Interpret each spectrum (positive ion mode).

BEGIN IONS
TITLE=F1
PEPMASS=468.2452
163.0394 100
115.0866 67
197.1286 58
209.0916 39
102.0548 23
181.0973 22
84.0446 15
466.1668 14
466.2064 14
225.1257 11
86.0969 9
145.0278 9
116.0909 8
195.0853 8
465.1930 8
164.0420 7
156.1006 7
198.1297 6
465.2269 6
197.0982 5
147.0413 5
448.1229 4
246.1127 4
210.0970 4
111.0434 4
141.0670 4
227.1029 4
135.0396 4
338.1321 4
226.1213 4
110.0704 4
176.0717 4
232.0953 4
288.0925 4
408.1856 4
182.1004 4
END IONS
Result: C21H34N5O7+; most likely C21H33N5O7 as [M+H]+. No structure assigned. This scan alone may not settle the call. Eluted at 3.1 min.
Ranked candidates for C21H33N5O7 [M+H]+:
  CCC(C)C(NC(=O)C1CCC(=O)N1)C(=O)N1CCCC1C(=O)NC(CCC(N)=O)C(=O)O (in silico), p=0.09
  CC(C)CC(NC(=O)C1CCC(=O)N1)C(=O)N1CCCC1C(=O)NC(CCC(N)=O)C(=O)O (in silico), p=0.04
  something else, p=0.87
Fragment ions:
  84.0446 C4H6NO+
  86.0969 C5H12N+
  102.0548 C4H8NO2+
  111.0434 C6H7O2+
  115.0866 C5H11N2O+
  145.0278 C9H5O2+
  163.0394 C9H7O3+
  181.0973 C9H13N2O2+
  197.1286 C10H17N2O2+
  209.0916 C10H13N2O3+
  225.1257 C14H15N3+•
  227.1029 C10H15N2O4+
  246.1127 C14H16NO3+

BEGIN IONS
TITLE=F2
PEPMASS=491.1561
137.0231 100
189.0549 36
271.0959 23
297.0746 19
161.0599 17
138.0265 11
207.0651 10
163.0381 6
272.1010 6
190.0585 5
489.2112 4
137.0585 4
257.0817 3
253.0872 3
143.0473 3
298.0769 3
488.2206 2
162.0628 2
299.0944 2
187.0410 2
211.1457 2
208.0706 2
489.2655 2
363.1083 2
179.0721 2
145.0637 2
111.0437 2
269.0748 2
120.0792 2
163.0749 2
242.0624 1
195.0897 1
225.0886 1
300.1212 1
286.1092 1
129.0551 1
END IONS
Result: Ion formula probably C24H27O11+. Eluted at 3.4 min.
Fragment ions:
  137.0231 C7H5O3+
  161.0599 C10H9O2+
  163.0381 C9H7O3+
  189.0549 C11H9O3+
  207.0651 C11H11O4+
  271.0959 C16H15O4+
  297.0746 C17H13O5+ (loss of C7H14O6)

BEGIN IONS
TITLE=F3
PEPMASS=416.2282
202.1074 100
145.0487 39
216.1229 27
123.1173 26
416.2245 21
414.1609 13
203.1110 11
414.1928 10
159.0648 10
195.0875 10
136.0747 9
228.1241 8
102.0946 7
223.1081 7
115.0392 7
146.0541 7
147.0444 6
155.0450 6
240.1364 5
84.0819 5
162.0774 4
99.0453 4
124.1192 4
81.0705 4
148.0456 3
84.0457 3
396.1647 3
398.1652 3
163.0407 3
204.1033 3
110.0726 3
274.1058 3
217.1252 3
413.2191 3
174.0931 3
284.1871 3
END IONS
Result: C20H34NO8+; most likely C20H33NO8 as [M+H]+. No structure assigned. This scan alone may not settle the call. Eluted at 3.4 min.
Fragment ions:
  115.0392 C5H7O3+
  123.1173 C9H15+
  136.0747 C8H10NO+
  145.0487 C6H9O4+
  147.0444 C9H7O2+
  159.0648 C7H11O4+
  202.1074 C9H16NO4+
  216.1229 C10H18NO4+
  416.2245 C20H34NO8+ (precursor)

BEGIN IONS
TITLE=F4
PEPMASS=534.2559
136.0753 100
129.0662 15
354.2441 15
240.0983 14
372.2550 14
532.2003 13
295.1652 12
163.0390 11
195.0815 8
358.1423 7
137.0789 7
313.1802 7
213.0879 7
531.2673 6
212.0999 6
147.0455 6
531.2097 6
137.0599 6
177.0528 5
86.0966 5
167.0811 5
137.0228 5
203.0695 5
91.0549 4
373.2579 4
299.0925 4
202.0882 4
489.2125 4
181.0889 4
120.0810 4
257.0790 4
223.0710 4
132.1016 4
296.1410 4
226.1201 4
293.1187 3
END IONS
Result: C25H36N5O8+; most likely C25H35N5O8 as [M+H]+. No structure assigned. Eluted at 3.9 min.
Fragment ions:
  86.0966 C5H12N+
  91.0549 C7H7+
  129.0662 C5H9N2O2+
  136.0753 C8H10NO+
  137.0228 C7H5O3+
  137.0599 C8H9O2+
  163.0390 C9H7O3+
  167.0811 C8H11N2O2+
  203.0695 C12H11O3+
  240.0983 C10H14N3O4+
  295.1652 C15H23N2O4+
  313.1802 C20H25O3+
  358.1423 C23H20NO3+ (loss of C2H16N4O5)

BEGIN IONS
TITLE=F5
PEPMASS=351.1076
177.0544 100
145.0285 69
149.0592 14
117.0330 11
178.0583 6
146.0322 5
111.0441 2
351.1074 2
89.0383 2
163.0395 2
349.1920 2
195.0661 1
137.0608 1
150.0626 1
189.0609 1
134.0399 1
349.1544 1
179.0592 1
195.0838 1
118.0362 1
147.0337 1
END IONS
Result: Ion formula C17H19O8+; adduct and structure open. Class: Cinnamic acids and derivatives. Eluted at 3.9 min.
Ranked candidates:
  3-O-Feruloylquinic acid, COc1cc(C=CC(=O)OC2CC(O)(C(=O)O)CC(O)C2O)ccc1O as [M+H-H2O]+, p=0.30
  3-Feruloyl-1,5-quinolactone, COc1cc(C=CC(=O)OC2CC3(O)CC(OC3=O)C2O)ccc1O as [M+H]+, p=0.10
  4-Feruloyl-1,5-quinolactone, COc1cc(C=CC(=O)OC2C(O)CC3(O)CC2OC3=O)ccc1O as [M+H]+, p=0.08
  4-Feruloylquinic acid, COc1cc(C=CC(=O)OC2C(O)CC(O)(C(=O)O)CC2O)ccc1O as [M+H-H2O]+, p=0.07
  COc1cc(C=CC(=O)OC2CC(C(=O)O)=CC(O)C2O)ccc1O as [M+H]+, p=0.04
  something else, p=0.41
Fragment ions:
  117.0330 C8H5O+
  145.0285 C9H5O2+
  149.0592 C9H9O2+
  177.0544 C10H9O3+ (loss of C7H10O5)
  351.1074 C17H19O8+ (precursor)

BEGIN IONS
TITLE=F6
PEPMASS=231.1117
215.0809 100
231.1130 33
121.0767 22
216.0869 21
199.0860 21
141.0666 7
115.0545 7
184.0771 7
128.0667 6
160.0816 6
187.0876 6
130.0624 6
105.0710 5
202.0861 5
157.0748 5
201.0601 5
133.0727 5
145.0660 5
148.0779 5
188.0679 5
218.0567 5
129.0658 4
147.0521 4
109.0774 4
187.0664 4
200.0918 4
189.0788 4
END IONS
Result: Precursor loses CH4O to 199.0860. By mass alone: 115.0545 C9H7+. No formula scored well. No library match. Eluted at 4.0 min.

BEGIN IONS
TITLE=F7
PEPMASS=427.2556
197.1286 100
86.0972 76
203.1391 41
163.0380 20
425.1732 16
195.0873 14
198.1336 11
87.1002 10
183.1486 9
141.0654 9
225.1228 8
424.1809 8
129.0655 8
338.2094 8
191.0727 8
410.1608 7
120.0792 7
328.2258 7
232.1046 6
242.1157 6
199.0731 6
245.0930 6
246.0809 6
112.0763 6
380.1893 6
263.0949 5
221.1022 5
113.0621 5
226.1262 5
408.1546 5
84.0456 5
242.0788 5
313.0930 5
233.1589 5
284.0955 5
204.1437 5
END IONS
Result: C20H35N4O6+; most likely C20H34N4O6 as [M+H]+. No structure assigned. Eluted at 4.0 min.
Ranked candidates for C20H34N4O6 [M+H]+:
  CC(C)CC(NC(=O)C(CC(C)C)NC(=O)C1CCC(=O)N1)C(=O)NC(C)C(=O)O (in silico), p=0.07
  CCC(C)C(NC(=O)C1CCC(=O)N1)C(=O)NC(C(=O)NC(C)C(=O)O)C(C)CC (in silico), p=0.05
  CCC(C)C(NC(=O)C1CCC(=O)N1)C(=O)NC(CC(C)C)C(=O)NC(C)C(=O)O (in silico), p=0.03
  something else, p=0.85
Fragment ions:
  86.0972 C5H12N+
  112.0763 C6H10NO+
  129.0655 C5H9N2O2+
  141.0654 C6H9N2O2+
  183.1486 C10H19N2O+
  195.0873 C8H11N4O2+
  197.1286 C10H17N2O2+
  203.1391 C9H19N2O3+
  221.1022 C9H17O6+
  225.1228 C11H17N2O3+

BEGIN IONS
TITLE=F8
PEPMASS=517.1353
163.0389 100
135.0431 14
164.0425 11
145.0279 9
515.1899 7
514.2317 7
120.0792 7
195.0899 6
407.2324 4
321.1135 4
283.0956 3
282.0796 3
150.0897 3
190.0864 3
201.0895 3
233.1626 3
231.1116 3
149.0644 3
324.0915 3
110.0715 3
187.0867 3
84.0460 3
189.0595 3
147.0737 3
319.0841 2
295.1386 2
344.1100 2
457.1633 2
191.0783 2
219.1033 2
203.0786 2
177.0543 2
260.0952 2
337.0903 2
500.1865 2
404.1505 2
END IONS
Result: C25H25O12+; most likely C25H24O12 as [M+H]+. No structure assigned. Eluted at 4.0 min.
Ranked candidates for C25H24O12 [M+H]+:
  Isochlorogenic acid A, O=C(C=Cc1ccc(O)c(O)c1)OC1CC(O)(C(=O)O)CC(OC(=O)C=Cc2ccc(O)c(O)c2)C1O, p=0.10
  3,4-di-O-caffeoylquinic acid, O=C(C=Cc1ccc(O)c(O)c1)OC1CC(O)(C(=O)O)CC(O)C1OC(=O)C=Cc1ccc(O)c(O)c1, p=0.08
  O=C(C=Cc1ccc(O)c(O)c1)OC1CCC(OC(=O)C=Cc2ccc(O)c(O)c2)(C(=O)O)C(O)C1O, p=0.06
  Cynarin, O=C(C=Cc1ccc(O)c(O)c1)OC1CC(OC(=O)C=Cc2ccc(O)c(O)c2)(C(=O)O)CC(O)C1O, p=0.06
  O=C(C=Cc1ccc(O)c(O)c1)OC1CC(O)(C(=O)O)CC(O)C1OC(=O)C=Cc1cc(O)cc(O)c1, p=0.03
  something else, p=0.67
Fragment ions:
  135.0431 C8H7O2+
  145.0279 C9H5O2+
  163.0389 C9H7O3+

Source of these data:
Source given for the study: food metagenome
Mass spectrometer: maXis
Preparation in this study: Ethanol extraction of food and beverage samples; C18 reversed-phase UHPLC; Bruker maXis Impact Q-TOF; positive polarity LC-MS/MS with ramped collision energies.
Material: food and beverage
Method: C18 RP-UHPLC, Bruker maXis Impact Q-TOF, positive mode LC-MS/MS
Extract: ethanol
Data set: Global Foodomics dataset 3500
MassIVE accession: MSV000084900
